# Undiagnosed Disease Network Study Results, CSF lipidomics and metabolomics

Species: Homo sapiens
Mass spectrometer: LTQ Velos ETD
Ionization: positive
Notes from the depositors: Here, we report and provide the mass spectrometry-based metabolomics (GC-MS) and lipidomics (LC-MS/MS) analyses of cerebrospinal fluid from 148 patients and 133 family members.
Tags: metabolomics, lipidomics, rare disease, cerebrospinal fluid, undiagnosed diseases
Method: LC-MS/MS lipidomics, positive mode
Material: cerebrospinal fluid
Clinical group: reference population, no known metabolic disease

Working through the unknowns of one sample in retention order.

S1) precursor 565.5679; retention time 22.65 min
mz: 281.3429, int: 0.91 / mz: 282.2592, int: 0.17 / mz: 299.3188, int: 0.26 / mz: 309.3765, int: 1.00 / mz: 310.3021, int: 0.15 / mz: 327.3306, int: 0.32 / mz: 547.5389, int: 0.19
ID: The ion is C36H73N2O2+. This scan alone may not settle the call. Some main peaks are unassigned, so the spectrum may be mixed.

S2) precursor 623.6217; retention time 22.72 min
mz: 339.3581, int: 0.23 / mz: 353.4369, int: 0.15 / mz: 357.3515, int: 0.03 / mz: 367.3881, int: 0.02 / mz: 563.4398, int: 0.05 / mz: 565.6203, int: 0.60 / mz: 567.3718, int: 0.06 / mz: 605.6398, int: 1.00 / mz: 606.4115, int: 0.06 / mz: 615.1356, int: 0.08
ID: Reads as inorganic or metal-containing ion. This scan alone may not settle the call.

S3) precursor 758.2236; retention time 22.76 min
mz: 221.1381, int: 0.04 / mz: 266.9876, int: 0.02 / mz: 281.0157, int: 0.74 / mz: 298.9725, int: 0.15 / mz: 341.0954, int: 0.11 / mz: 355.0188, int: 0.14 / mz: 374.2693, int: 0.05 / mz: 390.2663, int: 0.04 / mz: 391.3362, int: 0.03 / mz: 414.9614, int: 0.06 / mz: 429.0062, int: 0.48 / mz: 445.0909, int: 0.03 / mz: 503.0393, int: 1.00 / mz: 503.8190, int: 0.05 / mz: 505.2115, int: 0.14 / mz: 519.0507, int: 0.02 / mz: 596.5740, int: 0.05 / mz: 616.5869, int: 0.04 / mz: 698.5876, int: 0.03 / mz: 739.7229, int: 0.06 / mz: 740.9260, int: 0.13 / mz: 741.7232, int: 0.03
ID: Reads as siloxane background ion. This scan alone may not settle the call.

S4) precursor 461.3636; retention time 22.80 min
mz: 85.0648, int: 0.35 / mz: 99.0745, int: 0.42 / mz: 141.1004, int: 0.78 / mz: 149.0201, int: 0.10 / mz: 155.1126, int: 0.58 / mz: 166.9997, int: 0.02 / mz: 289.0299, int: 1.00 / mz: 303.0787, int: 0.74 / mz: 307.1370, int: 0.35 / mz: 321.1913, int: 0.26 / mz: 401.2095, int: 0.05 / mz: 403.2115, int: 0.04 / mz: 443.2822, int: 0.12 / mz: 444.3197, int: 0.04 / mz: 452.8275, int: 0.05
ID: The ion is C29H49O4+. This scan alone may not settle the call. Some main peaks are unassigned, so the spectrum may be mixed.

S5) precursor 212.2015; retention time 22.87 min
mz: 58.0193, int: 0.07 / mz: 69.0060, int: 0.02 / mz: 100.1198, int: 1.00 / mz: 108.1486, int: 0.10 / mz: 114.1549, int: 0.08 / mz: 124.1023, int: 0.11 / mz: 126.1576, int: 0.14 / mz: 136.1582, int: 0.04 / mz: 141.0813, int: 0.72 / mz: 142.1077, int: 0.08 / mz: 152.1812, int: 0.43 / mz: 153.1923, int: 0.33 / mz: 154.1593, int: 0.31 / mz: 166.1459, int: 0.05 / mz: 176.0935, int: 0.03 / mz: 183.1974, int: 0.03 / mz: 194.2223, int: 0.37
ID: Tentative composition C13H26NO+. This scan alone may not settle the call.

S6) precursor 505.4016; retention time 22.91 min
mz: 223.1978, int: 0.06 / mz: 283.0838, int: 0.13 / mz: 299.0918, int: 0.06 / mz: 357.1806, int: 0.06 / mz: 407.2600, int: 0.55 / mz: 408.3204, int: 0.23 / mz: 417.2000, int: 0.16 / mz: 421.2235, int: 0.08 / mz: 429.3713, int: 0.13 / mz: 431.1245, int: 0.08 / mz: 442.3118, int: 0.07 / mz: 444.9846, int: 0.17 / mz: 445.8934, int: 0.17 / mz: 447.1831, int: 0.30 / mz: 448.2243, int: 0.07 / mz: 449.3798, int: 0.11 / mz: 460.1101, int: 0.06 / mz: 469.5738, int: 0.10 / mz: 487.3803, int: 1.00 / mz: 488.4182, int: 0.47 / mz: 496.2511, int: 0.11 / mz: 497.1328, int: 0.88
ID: Tentative composition C30H53N2O4+. This scan alone may not settle the call.

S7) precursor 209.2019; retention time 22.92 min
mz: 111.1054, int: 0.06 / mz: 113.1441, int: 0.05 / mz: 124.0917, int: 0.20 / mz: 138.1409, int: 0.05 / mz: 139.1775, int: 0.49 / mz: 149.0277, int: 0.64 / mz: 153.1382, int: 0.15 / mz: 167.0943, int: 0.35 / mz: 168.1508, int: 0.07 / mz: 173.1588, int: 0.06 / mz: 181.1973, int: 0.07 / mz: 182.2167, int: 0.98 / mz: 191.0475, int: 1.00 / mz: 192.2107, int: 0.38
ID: The ion is C13H25N2+. This scan alone may not settle the call.

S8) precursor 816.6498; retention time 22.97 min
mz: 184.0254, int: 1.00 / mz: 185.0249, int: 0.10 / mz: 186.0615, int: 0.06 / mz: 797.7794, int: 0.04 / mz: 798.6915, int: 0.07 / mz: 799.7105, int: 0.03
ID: Tentative composition C46H91NO8P+.
Peaks: 184.0254: C7H6NO5+

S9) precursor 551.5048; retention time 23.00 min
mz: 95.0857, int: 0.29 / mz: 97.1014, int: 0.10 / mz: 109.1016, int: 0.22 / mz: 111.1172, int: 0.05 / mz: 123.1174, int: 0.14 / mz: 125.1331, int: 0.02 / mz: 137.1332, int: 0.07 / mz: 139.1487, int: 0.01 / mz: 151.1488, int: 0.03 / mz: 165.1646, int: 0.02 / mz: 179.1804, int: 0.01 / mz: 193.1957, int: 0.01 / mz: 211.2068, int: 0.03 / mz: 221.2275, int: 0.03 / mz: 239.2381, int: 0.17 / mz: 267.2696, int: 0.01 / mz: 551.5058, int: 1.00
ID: The ion is C35H67O4+. Class: Glycerolipids.
Peaks: 551.5058: C35H67O4+ precursor; 267.2696: C18H35O+; 239.2381: C16H31O+; 221.2275: C16H29+; 211.2068: C14H27O+; 165.1646: C12H21+; 151.1488: C11H19+; 137.1332: C10H17+; 125.1331: C9H17+; 123.1174: C9H15+; 111.1172: C8H15+; 109.1016: C8H13+; 97.1014: C7H13+; 95.0857: C7H11+

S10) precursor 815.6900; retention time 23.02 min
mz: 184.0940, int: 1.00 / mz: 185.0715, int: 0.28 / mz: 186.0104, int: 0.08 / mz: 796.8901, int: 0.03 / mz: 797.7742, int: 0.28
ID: Tentative composition C47H94N2O6P+. What was isolated is the M+2 isotope of that ion.

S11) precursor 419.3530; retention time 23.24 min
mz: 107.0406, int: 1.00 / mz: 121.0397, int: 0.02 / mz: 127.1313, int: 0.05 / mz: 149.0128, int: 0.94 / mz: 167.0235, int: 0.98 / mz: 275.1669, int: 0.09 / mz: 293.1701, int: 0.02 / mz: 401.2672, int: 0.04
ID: Tentative composition C27H47O3+. This scan alone may not settle the call. Some main peaks are unassigned, so the spectrum may be mixed.

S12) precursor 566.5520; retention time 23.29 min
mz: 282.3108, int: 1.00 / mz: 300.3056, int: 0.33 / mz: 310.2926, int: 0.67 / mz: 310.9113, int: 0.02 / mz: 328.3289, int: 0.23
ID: The ion is C36H72NO3+. This scan alone may not settle the call. Some main peaks are unassigned, so the spectrum may be mixed.

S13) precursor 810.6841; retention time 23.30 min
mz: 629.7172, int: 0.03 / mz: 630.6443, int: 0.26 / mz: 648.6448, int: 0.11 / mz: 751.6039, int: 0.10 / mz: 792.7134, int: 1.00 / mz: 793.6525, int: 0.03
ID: Tentative composition C48H92NO8+. Some main peaks are unassigned, so the spectrum may be mixed.

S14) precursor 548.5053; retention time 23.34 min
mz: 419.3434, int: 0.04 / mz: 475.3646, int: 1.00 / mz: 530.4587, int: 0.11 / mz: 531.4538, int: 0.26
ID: Tentative composition C35H66NO3+. This scan alone may not settle the call. Some main peaks are unassigned, so the spectrum may be mixed.

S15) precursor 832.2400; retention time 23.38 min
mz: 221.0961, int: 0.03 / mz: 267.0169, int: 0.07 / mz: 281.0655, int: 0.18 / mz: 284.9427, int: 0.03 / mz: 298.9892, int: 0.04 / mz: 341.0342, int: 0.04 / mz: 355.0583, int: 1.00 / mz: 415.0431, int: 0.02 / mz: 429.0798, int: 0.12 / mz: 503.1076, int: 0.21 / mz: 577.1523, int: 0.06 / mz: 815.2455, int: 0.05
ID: Reads as siloxane background ion. This scan alone may not settle the call.

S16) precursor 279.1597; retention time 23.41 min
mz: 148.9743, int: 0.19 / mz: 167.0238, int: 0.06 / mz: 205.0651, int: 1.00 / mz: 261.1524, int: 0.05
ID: The ion is C16H23O4+. This scan alone may not settle the call. Some main peaks are unassigned, so the spectrum may be mixed.

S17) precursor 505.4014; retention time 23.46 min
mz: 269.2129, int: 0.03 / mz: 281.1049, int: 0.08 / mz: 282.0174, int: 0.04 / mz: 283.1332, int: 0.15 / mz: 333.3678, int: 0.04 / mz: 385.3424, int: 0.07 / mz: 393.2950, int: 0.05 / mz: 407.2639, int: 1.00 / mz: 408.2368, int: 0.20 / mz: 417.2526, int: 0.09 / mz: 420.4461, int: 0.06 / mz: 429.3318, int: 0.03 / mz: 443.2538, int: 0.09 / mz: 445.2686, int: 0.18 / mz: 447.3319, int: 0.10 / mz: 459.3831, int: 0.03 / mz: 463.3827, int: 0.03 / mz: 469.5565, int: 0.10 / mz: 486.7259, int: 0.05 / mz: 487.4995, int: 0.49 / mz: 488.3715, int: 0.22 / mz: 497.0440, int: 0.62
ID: Tentative composition C30H53N2O4+. This scan alone may not settle the call.

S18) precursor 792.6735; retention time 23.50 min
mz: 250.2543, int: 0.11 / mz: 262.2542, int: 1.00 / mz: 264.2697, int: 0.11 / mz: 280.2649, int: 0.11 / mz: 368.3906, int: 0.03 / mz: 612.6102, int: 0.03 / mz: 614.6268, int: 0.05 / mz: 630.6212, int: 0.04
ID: A weak lead: HexCer 42:2;O2, C48H91NO8, [M+H-H2O]+.
Peaks: 614.6268: C42H80NO+ (C6H10O6 lost); 280.2649: C18H34NO+; 264.2697: C18H34N+; 262.2542: C18H32N+; 250.2543: C17H32N+

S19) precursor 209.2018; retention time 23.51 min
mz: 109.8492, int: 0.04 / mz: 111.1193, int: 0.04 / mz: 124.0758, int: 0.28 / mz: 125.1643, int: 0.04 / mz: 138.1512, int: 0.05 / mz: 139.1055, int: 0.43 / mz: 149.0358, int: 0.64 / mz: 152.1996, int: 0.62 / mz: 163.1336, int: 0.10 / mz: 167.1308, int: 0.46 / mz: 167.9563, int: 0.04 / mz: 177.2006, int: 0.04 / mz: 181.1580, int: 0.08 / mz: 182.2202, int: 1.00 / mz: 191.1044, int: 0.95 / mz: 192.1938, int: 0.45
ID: The ion is C13H25N2+. This scan alone may not settle the call.

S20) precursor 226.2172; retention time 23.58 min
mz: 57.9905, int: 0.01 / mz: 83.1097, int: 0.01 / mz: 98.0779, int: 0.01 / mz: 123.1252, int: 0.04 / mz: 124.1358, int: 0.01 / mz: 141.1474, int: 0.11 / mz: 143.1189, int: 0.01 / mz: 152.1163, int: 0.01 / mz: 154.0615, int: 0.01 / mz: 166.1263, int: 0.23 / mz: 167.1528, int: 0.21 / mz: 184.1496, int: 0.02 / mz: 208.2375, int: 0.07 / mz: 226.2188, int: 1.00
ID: Tentative composition C14H28NO+. This scan alone may not settle the call.

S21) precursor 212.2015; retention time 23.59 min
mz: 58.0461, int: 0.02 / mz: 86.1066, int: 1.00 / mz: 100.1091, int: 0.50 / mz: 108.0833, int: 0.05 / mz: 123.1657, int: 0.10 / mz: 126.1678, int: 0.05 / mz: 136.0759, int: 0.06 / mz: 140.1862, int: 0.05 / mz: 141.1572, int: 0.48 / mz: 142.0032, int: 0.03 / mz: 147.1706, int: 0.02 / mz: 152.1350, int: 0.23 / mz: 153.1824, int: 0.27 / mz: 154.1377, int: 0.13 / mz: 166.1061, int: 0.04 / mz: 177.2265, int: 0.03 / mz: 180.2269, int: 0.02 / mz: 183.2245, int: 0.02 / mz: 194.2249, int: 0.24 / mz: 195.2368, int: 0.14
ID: Tentative composition C13H26NO+. This scan alone may not settle the call.

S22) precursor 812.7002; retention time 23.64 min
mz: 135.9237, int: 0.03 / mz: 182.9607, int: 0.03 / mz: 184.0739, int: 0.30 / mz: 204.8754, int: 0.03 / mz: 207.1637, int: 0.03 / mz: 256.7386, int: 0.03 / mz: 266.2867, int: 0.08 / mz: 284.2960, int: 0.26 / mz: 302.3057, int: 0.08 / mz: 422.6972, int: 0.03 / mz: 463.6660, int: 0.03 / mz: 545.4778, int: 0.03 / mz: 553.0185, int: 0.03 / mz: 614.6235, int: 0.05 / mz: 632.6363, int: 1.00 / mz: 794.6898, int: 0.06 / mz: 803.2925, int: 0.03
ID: A weak lead: HexCer 42:1;O2, C48H93NO8, [M+H]+.
Peaks: 794.6898: C48H92NO7+ (H2O lost); 632.6363: C42H82NO2+ (C6H12O6 lost); 614.6235: C42H80NO+ (C6H14O7 lost); 302.3057: C18H40NO2+; 284.2960: C18H38NO+; 266.2867: C18H36N+
